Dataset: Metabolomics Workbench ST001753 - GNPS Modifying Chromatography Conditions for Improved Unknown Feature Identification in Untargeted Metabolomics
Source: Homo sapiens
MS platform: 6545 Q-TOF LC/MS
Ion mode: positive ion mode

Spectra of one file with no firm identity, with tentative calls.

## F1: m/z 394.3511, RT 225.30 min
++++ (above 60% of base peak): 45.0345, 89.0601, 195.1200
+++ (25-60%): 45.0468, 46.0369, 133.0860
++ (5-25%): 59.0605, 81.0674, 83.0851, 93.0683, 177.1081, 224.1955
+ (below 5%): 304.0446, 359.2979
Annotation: Ion formula probably C21H48NO5+. The call may need more than this one scan. Much of the strong signal is not assigned to this ion.

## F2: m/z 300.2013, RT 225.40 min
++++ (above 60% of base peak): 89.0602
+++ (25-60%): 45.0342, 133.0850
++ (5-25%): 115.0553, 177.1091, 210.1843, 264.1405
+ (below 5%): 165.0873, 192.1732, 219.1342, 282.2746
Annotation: [M+NH4]+ of C12H26O7, probably Hexaethylene glycol, OCCOCCOCCOCCOCCOCCO.
Chance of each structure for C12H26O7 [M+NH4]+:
- Hexaethylene glycol, OCCOCCOCCOCCOCCOCCO 90%
- other 10%
Peaks:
- m/z 45.0342 C2H5O+
- m/z 89.0602 C4H9O2+ (*CCOCCO)
- m/z 133.0850 C6H13O3+ (*CCOCCOCCO)

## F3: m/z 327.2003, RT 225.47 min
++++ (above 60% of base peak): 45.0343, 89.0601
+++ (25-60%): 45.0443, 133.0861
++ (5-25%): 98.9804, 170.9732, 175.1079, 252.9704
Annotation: [M+H]+ of C14H30O8, probably heptaethylene glycol, OCCOCCOCCOCCOCCOCCOCCO. Class: Organooxygen compounds.
Chance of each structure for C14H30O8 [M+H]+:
- heptaethylene glycol, OCCOCCOCCOCCOCCOCCOCCO 88%
- other 12%
Peaks:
- m/z 45.0343 C2H5O+
- m/z 89.0601 C4H9O2+ (*CCOCCO)
- m/z 133.0861 C6H13O3+ (*CCOCCOCCO)

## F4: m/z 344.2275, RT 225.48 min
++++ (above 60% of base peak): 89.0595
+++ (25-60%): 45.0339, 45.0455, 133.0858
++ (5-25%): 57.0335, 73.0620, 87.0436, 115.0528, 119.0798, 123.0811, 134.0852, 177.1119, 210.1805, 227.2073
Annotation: Ion formula probably C14H34NO8+. Another ion of the same compound would help confirm this.
Peaks:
- m/z 45.0339 C2H5O+
- m/z 57.0335 C3H5O+
- m/z 87.0436 C4H7O2+
- m/z 89.0595 C4H9O2+
- m/z 123.0811 C8H11O+
- m/z 133.0858 C6H13O3+
- m/z 177.1119 C8H17O4+ (loss of C6H17NO4)

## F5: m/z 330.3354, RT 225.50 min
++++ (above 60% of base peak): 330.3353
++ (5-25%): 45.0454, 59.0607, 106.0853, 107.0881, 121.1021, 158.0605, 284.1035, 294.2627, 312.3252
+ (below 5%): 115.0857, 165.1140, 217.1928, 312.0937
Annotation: Ion formula probably C20H44NO2+.

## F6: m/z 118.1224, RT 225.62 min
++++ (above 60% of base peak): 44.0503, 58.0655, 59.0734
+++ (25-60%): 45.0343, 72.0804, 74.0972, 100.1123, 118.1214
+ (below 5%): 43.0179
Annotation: [M+H]+ of C6H15NO, probably N,N-Diethylethanolamine, CCN(CC)CCO. Class: Organonitrogen compounds.
Chance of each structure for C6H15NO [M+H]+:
- N,N-Diethylethanolamine, CCN(CC)CCO 80%
- other 20%
Peaks:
- m/z 44.0503 C2H6N+ (loss of C4H10O)
- m/z 45.0343 C2H5O+ (loss of C4H11N)
- m/z 58.0655 C3H8N+ (loss of C3H8O)
- m/z 72.0804 C4H10N+ (loss of C2H6O)
- m/z 74.0972 C4H12N+ (loss of C2H4O)
- m/z 100.1123 C6H14N+ (loss of H2O)
- m/z 118.1214 C6H16NO+ precursor

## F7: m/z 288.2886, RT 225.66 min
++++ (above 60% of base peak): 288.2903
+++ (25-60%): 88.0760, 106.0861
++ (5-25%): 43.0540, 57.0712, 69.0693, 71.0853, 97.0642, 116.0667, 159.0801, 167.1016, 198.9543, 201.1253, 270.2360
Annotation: The ion is C17H38NO2+.
Chance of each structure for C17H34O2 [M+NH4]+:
- Methyl hexadecanoate, CCCCCCCCCCCCCCCC(=O)OC 30%
- FA 17:0, CCCCCCCCCCCCCCCCC(=O)O 18%
- other 52%
Peaks:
- m/z 43.0540 C3H7+
- m/z 69.0693 C5H9+
- m/z 71.0853 C5H11+
- m/z 88.0760 C4H10NO+
- m/z 97.0642 C6H9O+ (loss of C11H29NO)
- m/z 106.0861 C4H12NO2+ (loss of C13H26)
- m/z 288.2903 C17H38NO2+ precursor

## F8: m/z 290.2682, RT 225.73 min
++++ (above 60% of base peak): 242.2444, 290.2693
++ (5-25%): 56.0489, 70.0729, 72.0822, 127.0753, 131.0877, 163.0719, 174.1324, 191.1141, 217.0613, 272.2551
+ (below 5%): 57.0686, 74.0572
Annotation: Likely formula C16H35NO3 ([M+H]+, ion C16H36NO3+).

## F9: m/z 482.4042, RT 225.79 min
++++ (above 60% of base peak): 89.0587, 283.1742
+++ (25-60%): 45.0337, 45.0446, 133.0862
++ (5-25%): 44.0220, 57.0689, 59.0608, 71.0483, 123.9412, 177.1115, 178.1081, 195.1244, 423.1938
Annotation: Ion formula probably C25H56NO7+. Class: Organooxygen compounds.
Peaks:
- m/z 45.0337 C2H5O+
- m/z 57.0689 C4H9+
- m/z 71.0483 C4H7O+
- m/z 178.1081 C7H16NO4+
- m/z 195.1244 C11H17NO2+•
- m/z 283.1742 C12H27O7+ (loss of C13H29N)

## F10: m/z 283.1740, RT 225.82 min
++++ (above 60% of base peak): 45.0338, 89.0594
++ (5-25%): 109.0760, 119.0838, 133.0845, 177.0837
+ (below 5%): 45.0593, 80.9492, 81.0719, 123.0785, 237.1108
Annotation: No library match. Tentative formulas, best first: C12H27O7+ 0.32. Small ions: 89.0594 C4H9O2+, 45.0338 C2H5O+. Possible markers: 89.0594 (polyethylene glycol unit).

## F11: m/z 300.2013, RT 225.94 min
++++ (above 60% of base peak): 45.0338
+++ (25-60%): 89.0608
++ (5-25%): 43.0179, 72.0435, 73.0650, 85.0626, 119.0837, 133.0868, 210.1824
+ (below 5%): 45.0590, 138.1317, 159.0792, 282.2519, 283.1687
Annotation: [M+NH4]+ of C12H26O7, probably Hexaethylene glycol, OCCOCCOCCOCCOCCOCCO.
Chance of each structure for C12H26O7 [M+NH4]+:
- Hexaethylene glycol, OCCOCCOCCOCCOCCOCCO 88%
- other 12%
Peaks:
- m/z 43.0179 C2H3O+
- m/z 45.0338 C2H5O+
- m/z 73.0650 C4H9O+
- m/z 133.0868 C6H13O3+ (*CCOCCOCCO)

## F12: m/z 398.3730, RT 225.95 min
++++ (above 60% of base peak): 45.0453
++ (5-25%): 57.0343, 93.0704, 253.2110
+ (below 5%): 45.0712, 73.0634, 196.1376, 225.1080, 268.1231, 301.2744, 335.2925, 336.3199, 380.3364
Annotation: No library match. Tentative formulas, best first: C23H48N3O2+ 0.41. Small ions: 93.0704 C7H9+, 57.0343 C3H5O+.

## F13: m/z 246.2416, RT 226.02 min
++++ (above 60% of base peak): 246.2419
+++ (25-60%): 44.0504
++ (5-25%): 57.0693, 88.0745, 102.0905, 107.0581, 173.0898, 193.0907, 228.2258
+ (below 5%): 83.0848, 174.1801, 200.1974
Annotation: The ion is C14H32NO2+.
Chance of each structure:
- Myristic acid, CCCCCCCCCCCCCC(=O)O as [M+NH4]+ 30%
- 2-[decyl(2-hydroxyethyl)amino]ethanol, CCCCCCCCCCN(CCO)CCO as [M+H]+ 4%
- other 66%
Peaks:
- m/z 44.0504 C2H6N+
- m/z 57.0693 C4H9+ (loss of C10H23NO2)
- m/z 83.0848 C6H11+ (loss of C8H21NO2)
- m/z 88.0745 C4H10NO+ (loss of C10H22O)
- m/z 102.0905 C5H12NO+ (loss of C9H20O)
- m/z 246.2419 C14H32NO2+ precursor

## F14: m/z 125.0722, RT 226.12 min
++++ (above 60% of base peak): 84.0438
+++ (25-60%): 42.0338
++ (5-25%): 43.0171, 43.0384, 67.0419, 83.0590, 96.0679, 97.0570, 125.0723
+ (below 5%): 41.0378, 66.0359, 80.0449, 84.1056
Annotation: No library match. No formula scored well. Small ions: 84.0438 C4H6NO+, 43.0171 C2H3O+, 42.0338 C2H4N+. Possible markers: 84.0438 (glutamate or glutamine fragment).

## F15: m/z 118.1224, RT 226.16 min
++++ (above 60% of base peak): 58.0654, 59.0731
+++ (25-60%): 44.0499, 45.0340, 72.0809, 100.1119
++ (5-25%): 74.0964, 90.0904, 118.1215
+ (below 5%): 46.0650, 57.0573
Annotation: [M+H]+ of C6H15NO, probably N,N-Diethylethanolamine, CCN(CC)CCO. Class: Organonitrogen compounds.
Chance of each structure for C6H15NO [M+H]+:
- N,N-Diethylethanolamine, CCN(CC)CCO 80%
- other 20%
Peaks:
- m/z 44.0499 C2H6N+ (loss of C4H10O)
- m/z 45.0340 C2H5O+ (loss of C4H11N)
- m/z 46.0650 C2H8N+ (loss of C4H8O)
- m/z 58.0654 C3H8N+ (loss of C3H8O)
- m/z 72.0809 C4H10N+ (loss of C2H6O)
- m/z 74.0964 C4H12N+ (loss of C2H4O)
- m/z 90.0904 C4H12NO+ (loss of C2H4)
- m/z 100.1119 C6H14N+ (loss of H2O)
- m/z 118.1215 C6H16NO+ precursor
